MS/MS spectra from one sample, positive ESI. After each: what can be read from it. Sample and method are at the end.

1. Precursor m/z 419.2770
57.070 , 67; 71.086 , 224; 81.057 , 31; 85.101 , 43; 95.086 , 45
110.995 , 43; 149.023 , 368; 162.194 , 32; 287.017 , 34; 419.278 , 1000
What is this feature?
Small ions: 95.086 C7H11+, 85.101 C6H13+, 71.086 C5H11+, 57.070 C4H9+. Eluted at 570 s.

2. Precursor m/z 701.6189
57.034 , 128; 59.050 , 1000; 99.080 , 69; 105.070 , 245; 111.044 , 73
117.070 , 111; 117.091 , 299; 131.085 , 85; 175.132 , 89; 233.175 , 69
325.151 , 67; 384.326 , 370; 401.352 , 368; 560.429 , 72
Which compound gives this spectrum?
Candidate ion formulas, none certain: C44H81N2O4+ 0.66. Assuming C44H81N2O4+: fragment formulas: 401.352 C26H45N2O+, 384.326 C26H42NO+, 233.175 C12H25O4+, 175.132 C9H19O3+, 131.085 C10H11+, 117.091 C6H13O2+, 117.070 C9H9+, 111.044 C6H7O2+, 105.070 C8H9+, 99.080 C6H11O+, 59.050 C3H7O+, 57.034 C3H5O+. Eluted at 597 s.

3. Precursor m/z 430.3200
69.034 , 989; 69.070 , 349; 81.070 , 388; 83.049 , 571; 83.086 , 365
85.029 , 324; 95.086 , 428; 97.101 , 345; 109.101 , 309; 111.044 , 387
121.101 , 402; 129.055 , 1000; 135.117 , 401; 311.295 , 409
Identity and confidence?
Small ions: 135.117 C10H15+, 129.055 C6H9O3+, 121.101 C9H13+, 111.044 C6H7O2+, 109.101 C8H13+, 97.101 C7H13+, 95.086 C7H11+, 85.029 C4H5O2+, 83.086 C6H11+, 83.049 C5H7O+, 81.070 C6H9+, 69.070 C5H9+, 69.034 C4H5O+. Eluted at 448 s.

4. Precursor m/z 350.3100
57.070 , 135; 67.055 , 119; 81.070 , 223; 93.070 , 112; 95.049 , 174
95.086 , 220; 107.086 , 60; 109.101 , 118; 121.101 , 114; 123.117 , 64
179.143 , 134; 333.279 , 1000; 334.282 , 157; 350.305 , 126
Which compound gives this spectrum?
Small ions: 123.117 C9H15+, 121.101 C9H13+, 109.101 C8H13+, 107.086 C8H11+, 95.086 C7H11+, 95.049 C6H7O+, 93.070 C7H9+, 81.070 C6H9+, 67.055 C5H7+, 57.070 C4H9+. Eluted at 495 s.

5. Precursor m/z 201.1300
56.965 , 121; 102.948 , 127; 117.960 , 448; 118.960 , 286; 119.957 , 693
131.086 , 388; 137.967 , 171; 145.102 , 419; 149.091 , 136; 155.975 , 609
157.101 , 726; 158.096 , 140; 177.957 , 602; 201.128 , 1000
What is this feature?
Unassigned. Eluted at 398 s.

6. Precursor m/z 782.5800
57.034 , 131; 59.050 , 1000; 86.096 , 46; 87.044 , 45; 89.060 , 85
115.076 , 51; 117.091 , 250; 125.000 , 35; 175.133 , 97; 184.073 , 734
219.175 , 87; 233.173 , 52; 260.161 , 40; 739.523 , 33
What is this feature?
Small ions: 117.091 C6H13O2+, 115.076 C6H11O2+, 89.060 C4H9O2+, 59.050 C3H7O+, 57.034 C3H5O+. Eluted at 560 s.

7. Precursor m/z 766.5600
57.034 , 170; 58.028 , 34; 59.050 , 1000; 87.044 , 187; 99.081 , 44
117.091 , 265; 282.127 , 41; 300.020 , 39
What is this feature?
Small ions: 117.091 C6H13O2+, 87.044 C4H7O2+, 59.050 C3H7O+, 57.034 C3H5O+. Eluted at 579 s.

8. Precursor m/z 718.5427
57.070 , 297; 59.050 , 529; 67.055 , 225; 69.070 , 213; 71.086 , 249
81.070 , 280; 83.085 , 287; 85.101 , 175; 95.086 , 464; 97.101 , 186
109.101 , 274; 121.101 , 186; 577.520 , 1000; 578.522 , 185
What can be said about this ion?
Small ions: 121.101 C9H13+, 109.101 C8H13+, 97.101 C7H13+, 95.086 C7H11+, 85.101 C6H13+, 83.085 C6H11+, 81.070 C6H9+, 71.086 C5H11+, 69.070 C5H9+, 67.055 C5H7+, 59.050 C3H7O+, 57.070 C4H9+. Eluted at 546 s.

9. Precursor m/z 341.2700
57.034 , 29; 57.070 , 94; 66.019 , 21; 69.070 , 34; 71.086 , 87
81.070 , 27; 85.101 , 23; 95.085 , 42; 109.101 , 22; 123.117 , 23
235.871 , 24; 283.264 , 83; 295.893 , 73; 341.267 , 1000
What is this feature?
Small ions: 123.117 C9H15+, 109.101 C8H13+, 95.085 C7H11+, 85.101 C6H13+, 81.070 C6H9+, 71.086 C5H11+, 69.070 C5H9+, 57.070 C4H9+, 57.034 C3H5O+. Eluted at 530 s.

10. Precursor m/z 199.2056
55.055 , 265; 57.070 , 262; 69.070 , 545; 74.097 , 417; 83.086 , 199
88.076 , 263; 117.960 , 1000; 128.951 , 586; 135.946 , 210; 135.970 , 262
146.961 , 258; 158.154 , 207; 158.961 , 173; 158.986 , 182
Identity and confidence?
C13H27O+; most likely C13H26O as [M+H]+. No structure assigned. Some main peaks are unassigned, so the spectrum may be mixed. Eluted at 357 s.

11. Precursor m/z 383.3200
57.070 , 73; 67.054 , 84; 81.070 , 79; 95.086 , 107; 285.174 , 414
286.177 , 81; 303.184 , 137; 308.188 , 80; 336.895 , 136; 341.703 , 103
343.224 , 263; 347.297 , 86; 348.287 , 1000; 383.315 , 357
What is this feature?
Small ions: 95.086 C7H11+, 81.070 C6H9+, 67.054 C5H7+, 57.070 C4H9+. Eluted at 421 s.

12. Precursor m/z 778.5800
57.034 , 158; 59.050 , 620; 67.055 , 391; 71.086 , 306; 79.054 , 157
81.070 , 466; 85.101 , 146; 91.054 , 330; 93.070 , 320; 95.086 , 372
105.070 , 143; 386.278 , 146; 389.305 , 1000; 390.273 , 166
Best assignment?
Small ions: 105.070 C8H9+, 95.086 C7H11+, 93.070 C7H9+, 91.054 C7H7+, 85.101 C6H13+, 81.070 C6H9+, 79.054 C6H7+, 71.086 C5H11+, 67.055 C5H7+, 59.050 C3H7O+, 57.034 C3H5O+. Commonly read as 91.054 (benzyl or tropylium), though other structures fit. Eluted at 538 s.

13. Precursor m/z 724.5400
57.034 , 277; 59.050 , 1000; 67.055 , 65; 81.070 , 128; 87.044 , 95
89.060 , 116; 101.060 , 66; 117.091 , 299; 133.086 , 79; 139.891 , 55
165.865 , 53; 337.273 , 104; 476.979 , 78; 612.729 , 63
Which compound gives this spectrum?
Small ions: 133.086 C6H13O3+, 117.091 C6H13O2+, 101.060 C5H9O2+, 89.060 C4H9O2+, 87.044 C4H7O2+, 81.070 C6H9+, 67.055 C5H7+, 59.050 C3H7O+, 57.034 C3H5O+. Eluted at 561 s.

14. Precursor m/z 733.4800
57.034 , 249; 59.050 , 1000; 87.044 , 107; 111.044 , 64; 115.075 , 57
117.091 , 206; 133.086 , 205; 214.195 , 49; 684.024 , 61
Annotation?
Candidate ion formulas, none certain: C42H70O8P+ 0.50. The first would be C42H69O8P as [M+H]+. Assuming C42H70O8P+: assigned ions: 117.091 C6H13O2+, 115.075 C6H11O2+, 111.044 C6H7O2+, 87.044 C4H7O2+, 59.050 C3H7O+, 57.034 C3H5O+. Eluted at 558 s.

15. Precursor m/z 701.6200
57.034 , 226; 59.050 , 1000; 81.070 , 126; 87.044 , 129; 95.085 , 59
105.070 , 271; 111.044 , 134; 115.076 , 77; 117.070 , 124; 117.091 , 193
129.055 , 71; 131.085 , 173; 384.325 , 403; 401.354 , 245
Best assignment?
Small ions: 131.085 C10H11+, 129.055 C6H9O3+, 117.091 C6H13O2+, 117.070 C9H9+, 115.076 C6H11O2+, 111.044 C6H7O2+, 105.070 C8H9+, 95.085 C7H11+, 87.044 C4H7O2+, 81.070 C6H9+, 59.050 C3H7O+, 57.034 C3H5O+. Candidate ion formulas, none certain: C42H86O5P+ 0.32; C44H81N2O4+ 0.29. Eluted at 566 s.

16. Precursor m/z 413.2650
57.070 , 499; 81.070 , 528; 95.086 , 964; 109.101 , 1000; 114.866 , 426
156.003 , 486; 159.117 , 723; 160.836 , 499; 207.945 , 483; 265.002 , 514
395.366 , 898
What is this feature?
Tentatively Dioctyl Phthalate, CCCCCCCCOC(=O)c1ccccc1C(=O)OCCCCCCCC or a related isomer (C24H38O4, [M+Na]+). Class: Benzene and substituted derivatives. A better scan would help confirm this. Eluted at 547 s.
Peak formulas, by exact mass: 159.117 C12H15+; 109.101 C8H13+; 95.086 C7H11+; 81.070 C6H9+; 57.070 C4H9+
Chance of each structure for C24H38O4 [M+Na]+: 0.52 Dioctyl Phthalate, CCCCCCCCOC(=O)c1ccccc1C(=O)OCCCCCCCC; 0.07 Diisooctyl phthalate, CC(C)CCCCCOC(=O)c1ccccc1C(=O)OCCCCCC(C)C; 0.41 not listed

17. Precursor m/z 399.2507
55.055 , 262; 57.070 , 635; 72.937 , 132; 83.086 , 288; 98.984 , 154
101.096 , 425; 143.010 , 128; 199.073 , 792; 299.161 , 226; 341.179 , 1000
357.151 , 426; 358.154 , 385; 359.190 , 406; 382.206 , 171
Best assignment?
Tentatively Tri(butoxyethyl)phosphate, CCCCOCCOP(=O)(OCCOCCCC)OCCOCCCC (C18H39O7P, [M+H]+). Class: Organic phosphoric acids and derivatives. Eluted at 396 s.
Peak formulas, by exact mass: 299.161 C12H28O6P+ loss of C6H12O; 199.073 C6H16O5P+; 143.010 C2H8O5P+; 101.096 C6H13O+; 98.984 H4O4P+; 83.086 C6H11+; 57.070 C4H9+; 55.055 C4H7+
Chance of each structure for C18H39O7P [M+H]+: 0.65 Tri(butoxyethyl)phosphate, CCCCOCCOP(=O)(OCCOCCCC)OCCOCCCC; 0.05 tris(2-butan-2-yloxyethyl) phosphate, CCC(C)OCCOP(=O)(OCCOC(C)CC)OCCOC(C)CC; 0.05 tris[2-(2-methylpropoxy)ethyl] phosphate, CC(C)COCCOP(=O)(OCCOCC(C)C)OCCOCC(C)C; 0.25 not listed

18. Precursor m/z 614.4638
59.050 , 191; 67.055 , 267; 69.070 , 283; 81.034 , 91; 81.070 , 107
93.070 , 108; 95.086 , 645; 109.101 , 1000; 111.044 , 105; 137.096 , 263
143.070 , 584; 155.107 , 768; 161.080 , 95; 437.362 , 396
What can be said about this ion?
C34H64NO8+; most likely C34H60O8 as [M+NH4]+. No structure assigned. Eluted at 537 s.
Peak formulas, by exact mass: 437.362 C27H49O4+ loss of C7H15NO4; 161.080 C7H13O4+; 155.107 C9H15O2+; 143.070 C7H11O3+; 137.096 C9H13O+; 111.044 C6H7O2+; 109.101 C8H13+; 95.086 C7H11+; 93.070 C7H9+; 81.070 C6H9+; 81.034 C5H5O+; 69.070 C5H9+; 67.055 C5H7+; 59.050 C3H7O+

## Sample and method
Sample origin: Mus musculus
Mass spectrometer: Q Exactive
Preparation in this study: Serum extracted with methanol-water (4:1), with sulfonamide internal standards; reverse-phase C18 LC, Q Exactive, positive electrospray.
Sample metadata: strain: C57BL/6N; material: serum; extract: methanol-water (4:1); method: C18 reverse phase, positive mode, Q Exactive; treatment: control (no sleep deprivation); health: healthy
Study: ONR Primary - plasma
Tags: sleep, GNPS, plasma, metabolomics
Accession: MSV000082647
